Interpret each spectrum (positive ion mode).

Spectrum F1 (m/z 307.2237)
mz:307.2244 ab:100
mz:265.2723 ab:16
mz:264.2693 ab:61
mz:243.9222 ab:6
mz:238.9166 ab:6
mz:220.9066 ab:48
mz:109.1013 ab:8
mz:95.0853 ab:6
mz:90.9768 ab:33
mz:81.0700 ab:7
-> Composition C17H32NaO3+; not identified further. This ion alone may not settle the call. Some main peaks are unassigned, so the spectrum may be mixed. Retention time: 6.8 min.

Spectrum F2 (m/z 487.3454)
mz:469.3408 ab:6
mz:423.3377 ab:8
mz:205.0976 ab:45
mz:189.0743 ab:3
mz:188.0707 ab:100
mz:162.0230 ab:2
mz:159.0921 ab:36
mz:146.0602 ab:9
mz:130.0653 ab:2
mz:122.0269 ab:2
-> Tentative composition C26H48NO7+. What was isolated is the M+1 isotope of that ion. Confidence 0.67. Retention time: 6.9 min.

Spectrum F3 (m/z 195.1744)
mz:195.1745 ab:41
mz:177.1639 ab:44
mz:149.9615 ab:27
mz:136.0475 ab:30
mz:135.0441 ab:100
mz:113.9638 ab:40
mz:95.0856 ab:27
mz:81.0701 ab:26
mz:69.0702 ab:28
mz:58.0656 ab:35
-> Composition C13H23O+; not identified further. Retention time: 7.0 min.

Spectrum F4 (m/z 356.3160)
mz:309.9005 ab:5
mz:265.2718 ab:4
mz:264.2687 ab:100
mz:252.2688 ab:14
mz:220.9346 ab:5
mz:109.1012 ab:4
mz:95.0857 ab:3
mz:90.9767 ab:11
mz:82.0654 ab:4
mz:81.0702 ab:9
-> A weak lead: Cer 21:1;O2, C21H41NO3, [M+H]+. Confidence 0.57. Retention time: 7.1 min.
Annotated peaks: 81.0702 = C6H9+ | 109.1012 = C8H13+ | 252.2688 = C17H34N+ (loss of C4H8O3) | 264.2687 = C18H34N+ (loss of C3H8O3)

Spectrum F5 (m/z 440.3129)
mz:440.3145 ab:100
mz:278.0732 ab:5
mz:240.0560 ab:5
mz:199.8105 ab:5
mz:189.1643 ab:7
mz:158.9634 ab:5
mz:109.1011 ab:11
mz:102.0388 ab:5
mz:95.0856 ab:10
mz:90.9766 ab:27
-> Composition C26H43NNaO3+; not identified further. This ion alone may not settle the call. Retention time: 7.6 min.

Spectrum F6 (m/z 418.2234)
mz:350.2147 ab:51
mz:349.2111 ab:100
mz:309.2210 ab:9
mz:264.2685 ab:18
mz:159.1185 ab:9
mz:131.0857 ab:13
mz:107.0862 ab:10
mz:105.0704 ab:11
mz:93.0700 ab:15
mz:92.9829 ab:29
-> Low-mass fragments fit 131.0857 C10H11+, 107.0862 C8H11+, 105.0704 C8H9+, 93.0700 C7H9+. Retention time: 7.8 min.

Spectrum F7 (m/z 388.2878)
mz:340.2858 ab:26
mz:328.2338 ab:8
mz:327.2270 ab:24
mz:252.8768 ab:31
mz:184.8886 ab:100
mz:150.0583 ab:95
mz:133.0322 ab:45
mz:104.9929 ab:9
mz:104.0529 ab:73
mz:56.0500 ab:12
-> [M+H]+ of C21H41NO3S; probably Met-C16:0, CCCCCCCCCCCCCCCC(=O)NC(CCSC)C(=O)O or a near isomer. Likely class: Carboxylic acids and derivatives. Confidence 0.78. Retention time: 7.8 min.
Ranked candidates for C21H41NO3S [M+H]+: Met-C16:0, CCCCCCCCCCCCCCCC(=O)NC(CCSC)C(=O)O 78% | other 22%
Annotated peaks: 56.0500 = C3H6N+ | 104.0529 = C4H10NS+ | 133.0322 = C5H9O2S+ | 150.0583 = C5H12NO2S+ | 340.2858 = C20H38NO3+ (loss of CH4S)

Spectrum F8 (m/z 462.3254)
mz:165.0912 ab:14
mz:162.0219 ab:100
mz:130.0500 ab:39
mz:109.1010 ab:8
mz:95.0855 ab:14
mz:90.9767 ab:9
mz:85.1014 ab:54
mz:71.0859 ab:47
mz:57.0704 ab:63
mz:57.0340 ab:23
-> Low-mass fragments fit 130.0500 C5H8NO3+, 109.1010 C8H13+, 95.0855 C7H11+, 85.1014 C6H13+, 71.0859 C5H11+, 57.0704 C4H9+, 57.0340 C3H5O+. Ranked ion formulas (unconfirmed): C24H48NO5S+ 0.42. Retention time: 7.9 min.

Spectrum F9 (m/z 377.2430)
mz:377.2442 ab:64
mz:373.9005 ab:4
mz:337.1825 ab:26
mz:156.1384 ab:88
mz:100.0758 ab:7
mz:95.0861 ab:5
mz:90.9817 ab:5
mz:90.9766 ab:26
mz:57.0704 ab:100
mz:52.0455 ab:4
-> Low-mass fragments fit 156.1384 C9H18NO+, 100.0758 C5H10NO+, 57.0704 C4H9+. Ranked ion formulas (unconfirmed): C21H33N2O4+ 0.42. Retention time: 8.4 min.
